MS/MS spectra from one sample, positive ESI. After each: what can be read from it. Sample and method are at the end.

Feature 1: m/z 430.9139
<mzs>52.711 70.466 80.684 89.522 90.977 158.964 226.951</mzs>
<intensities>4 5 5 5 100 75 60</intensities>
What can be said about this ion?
Reads as salt cluster ion (C6H6O12Na7+). tR 703 s.

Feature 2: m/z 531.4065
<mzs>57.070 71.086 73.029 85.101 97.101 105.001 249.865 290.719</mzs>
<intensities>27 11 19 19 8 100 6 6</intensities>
<assignment>"C4H9+" "C5H11+" "C3H5O2+" "C6H13+" "C7H13+" "C3H5O2S+" "" ""</assignment>
Annotation?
Likely CCCCCCCCCCCCOC(=O)CCSCCC(=O)OCCCCCCC(O)CCCCC or a close isomer (C30H58O5S, [M+H]+). Class: Carboxylic acids and derivatives. tR 586 s.
Ranked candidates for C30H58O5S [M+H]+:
  Didodecyl 3,3'-sulphinylbispropionate, CCCCCCCCCCCCOC(=O)CC[S+]([O-])CCC(=O)OCCCCCCCCCCCC (30%)
  CCCCCCCCCCCCOC(=O)CCSCCC(=O)OCCCCCCC(O)CCCCC (5%)
  CCCCCCCCCCCCOC(=O)CCSCC(O)C(=O)OCCCCCCCCCCCC (4%)
  CC(C)CCCCCCCCCOC(=O)CC[S+]([O-])CCC(=O)OCCCCCCCCCC(C)C (in silico) (3%)
  CCCCCCCCCCCCOC(=O)CCSCCC(=O)OCCCCCCCCCCCCO (in silico) (3%)
  none of these (55%)

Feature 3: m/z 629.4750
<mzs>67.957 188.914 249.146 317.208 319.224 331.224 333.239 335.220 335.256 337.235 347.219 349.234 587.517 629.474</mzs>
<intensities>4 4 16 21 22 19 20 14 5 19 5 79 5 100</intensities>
<assignment>"" "" "C13H22NaO3+" "C18H30NaO3+" "C18H32NaO3+" "C19H32NaO3+" "C19H34NaO3+" "C18H32NaO4+" "C19H36NaO3+" "C18H34NaO4+" "C19H32NaO4+" "C19H34NaO4+" "" "C37H66NaO6+ precursor"</assignment>
Best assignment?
Best ion formula, uncertain: C37H66NaO6+. Another ion of the same compound would help confirm this. tR 568 s.

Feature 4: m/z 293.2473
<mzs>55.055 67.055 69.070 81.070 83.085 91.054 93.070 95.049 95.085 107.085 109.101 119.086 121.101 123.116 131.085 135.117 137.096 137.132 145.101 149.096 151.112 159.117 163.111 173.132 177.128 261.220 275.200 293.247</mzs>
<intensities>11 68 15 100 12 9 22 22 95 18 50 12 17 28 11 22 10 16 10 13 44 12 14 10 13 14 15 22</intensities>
<assignment>"C4H7+" "C5H7+" "C5H9+" "C6H9+" "C6H11+" "C7H7+" "C7H9+" "C6H7O+" "C7H11+" "C8H11+" "C8H13+" "C9H11+" "" "C9H15+" "C10H11+" "C10H15+" "C9H13O+" "C10H17+" "C11H13+" "C10H13O+" "C10H15O+" "C12H15+" "C11H15O+" "" "C12H17O+" "C18H29O+ (loss of CH4O)" "" "C19H33O2+ precursor"</assignment>
Annotation?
A weak lead: FA 18:3 methyl ester, C19H32O2, [M+H]+. tR 566 s.

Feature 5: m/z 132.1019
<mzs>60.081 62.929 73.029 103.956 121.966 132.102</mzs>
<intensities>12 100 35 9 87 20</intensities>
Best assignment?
Likely formula C6H14NO2 ([M]+, ion C6H14NO2+). Some main peaks are unassigned, so the spectrum may be mixed. tR 702 s.

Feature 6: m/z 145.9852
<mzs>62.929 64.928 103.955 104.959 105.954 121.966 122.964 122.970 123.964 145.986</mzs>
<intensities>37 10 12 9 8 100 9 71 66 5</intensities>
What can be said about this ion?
Likely inorganic or metal-containing ion. tR 694 s.

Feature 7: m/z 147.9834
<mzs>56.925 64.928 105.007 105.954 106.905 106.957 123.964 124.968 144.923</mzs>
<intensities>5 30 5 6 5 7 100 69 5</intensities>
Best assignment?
Likely inorganic or metal-containing ion. tR 674 s.

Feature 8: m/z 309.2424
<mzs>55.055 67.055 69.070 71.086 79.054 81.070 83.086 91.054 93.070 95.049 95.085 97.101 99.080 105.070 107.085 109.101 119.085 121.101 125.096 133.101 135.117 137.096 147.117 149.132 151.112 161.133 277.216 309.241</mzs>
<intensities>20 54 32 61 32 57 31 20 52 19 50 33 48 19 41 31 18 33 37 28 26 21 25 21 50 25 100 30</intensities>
<assignment>"C4H7+" "C5H7+" "C5H9+" "C5H11+" "C6H7+" "C6H9+" "C6H11+" "C7H7+" "C7H9+" "C6H7O+" "C7H11+" "C7H13+" "C6H11O+" "C8H9+" "C8H11+" "C8H13+" "C9H11+" "" "C8H13O+" "" "C10H15+" "C9H13O+" "C11H15+" "C11H17+" "C10H15O+" "C12H17+" "C18H29O2+ (loss of CH4O)" "C19H33O3+ precursor"</assignment>
Annotation?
A weak lead: FA 18:3;O methyl ester, C19H32O3, [M+H]+. tR 577 s.

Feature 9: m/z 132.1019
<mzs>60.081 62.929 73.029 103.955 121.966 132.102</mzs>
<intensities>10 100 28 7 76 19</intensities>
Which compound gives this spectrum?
Likely formula C6H14NO2 ([M]+, ion C6H14NO2+). Some main peaks are unassigned, so the spectrum may be mixed. tR 679 s.

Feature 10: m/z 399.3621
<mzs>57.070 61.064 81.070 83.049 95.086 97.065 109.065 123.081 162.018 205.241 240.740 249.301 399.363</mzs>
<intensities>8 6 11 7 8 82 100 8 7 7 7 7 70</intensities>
<assignment>"C4H9+" "C3H9O+" "C6H9+" "C5H7O+" "C7H11+" "C6H9O+" "C7H9O+" "C8H11O+" "" "" "" "" "C28H47O+ precursor"</assignment>
What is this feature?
[M+H]+ of C28H46O; a weak lead is CCC(C)CCCC(C)C1CCC2C3CCC4=CC(=O)CCC4(C)C3CCC12C or something close to it. Class: Steroids and steroid derivatives. tR 614 s.
Ranked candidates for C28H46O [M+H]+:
  campest-4-en-3-one, CC(C)C(C)CCC(C)C1CCC2C3CCC4=CC(=O)CCC4(C)C3CCC12C (30%)
  CCC(C)CCCC(C)C1CCC2C3CCC4=CC(=O)CCC4(C)C3CCC12C (7%)
  CCC(CCCC1CCC2C3CCC4=CC(=O)CCC4(C)C3CCC12C)C(C)C (4%)
  CC(C)CCCC(C)C1CCC2C3C(C)CC4=CC(=O)CCC4(C)C3CCC12C (3%)
  none of these (56%)

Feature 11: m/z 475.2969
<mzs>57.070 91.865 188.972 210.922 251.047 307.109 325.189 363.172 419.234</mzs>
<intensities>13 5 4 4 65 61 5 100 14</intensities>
<assignment>"C4H9+" "" "" "" "C12H12O4P+" "C16H20O4P+" "" "C20H28O4P+" "C24H36O4P+ (loss of C4H8)"</assignment>
What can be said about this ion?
[M+H]+ of C28H43O4P; best candidate, uncertain: bis(2,4-ditert-butylphenyl) hydrogen phosphate, CC(C)(C)c1ccc(OP(=O)(O)Oc2ccc(C(C)(C)C)cc2C(C)(C)C)c(C(C)(C)C)c1. Class: Organic phosphoric acids and derivatives. tR 577 s.
Ranked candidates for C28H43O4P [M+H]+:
  bis(2,4-ditert-butylphenyl) hydrogen phosphate, CC(C)(C)c1ccc(OP(=O)(O)Oc2ccc(C(C)(C)C)cc2C(C)(C)C)c(C(C)(C)C)c1 (59%)
  none of these (41%)

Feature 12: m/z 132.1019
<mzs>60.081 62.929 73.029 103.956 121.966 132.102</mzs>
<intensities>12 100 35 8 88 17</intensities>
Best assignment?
Likely formula C6H14NO2 ([M]+, ion C6H14NO2+). Some main peaks are unassigned, so the spectrum may be mixed. tR 656 s.

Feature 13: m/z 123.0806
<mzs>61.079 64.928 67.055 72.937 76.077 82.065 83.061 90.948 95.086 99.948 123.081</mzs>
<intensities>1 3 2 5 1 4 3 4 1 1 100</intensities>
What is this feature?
Best ion formula, uncertain: C8H11O+. tR 705 s.

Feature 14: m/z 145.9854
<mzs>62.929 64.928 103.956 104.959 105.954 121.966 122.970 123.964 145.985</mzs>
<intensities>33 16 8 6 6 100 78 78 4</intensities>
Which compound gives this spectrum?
Likely inorganic or metal-containing ion. tR 671 s.

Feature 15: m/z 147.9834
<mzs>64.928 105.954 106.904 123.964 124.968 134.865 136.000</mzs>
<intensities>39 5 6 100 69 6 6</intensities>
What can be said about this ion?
Likely inorganic or metal-containing ion. tR 697 s.

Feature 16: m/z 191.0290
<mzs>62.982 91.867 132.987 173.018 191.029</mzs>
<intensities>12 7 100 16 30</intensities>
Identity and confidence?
Likely inorganic or metal-containing ion. tR 701 s.

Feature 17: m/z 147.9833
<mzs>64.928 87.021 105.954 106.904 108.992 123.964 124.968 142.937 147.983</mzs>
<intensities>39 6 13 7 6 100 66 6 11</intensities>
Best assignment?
Likely inorganic or metal-containing ion. tR 652 s.

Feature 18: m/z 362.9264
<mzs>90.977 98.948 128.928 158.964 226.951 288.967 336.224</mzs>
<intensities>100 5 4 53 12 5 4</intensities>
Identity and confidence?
Reads as salt cluster ion (C5H5O10Na6+). tR 703 s.

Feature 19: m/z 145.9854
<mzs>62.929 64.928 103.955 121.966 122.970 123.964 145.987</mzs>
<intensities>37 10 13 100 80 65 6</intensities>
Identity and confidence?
Likely inorganic or metal-containing ion. tR 648 s.

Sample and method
Source given for the study: environmental samples
Instrument: Q Exactive
Preparation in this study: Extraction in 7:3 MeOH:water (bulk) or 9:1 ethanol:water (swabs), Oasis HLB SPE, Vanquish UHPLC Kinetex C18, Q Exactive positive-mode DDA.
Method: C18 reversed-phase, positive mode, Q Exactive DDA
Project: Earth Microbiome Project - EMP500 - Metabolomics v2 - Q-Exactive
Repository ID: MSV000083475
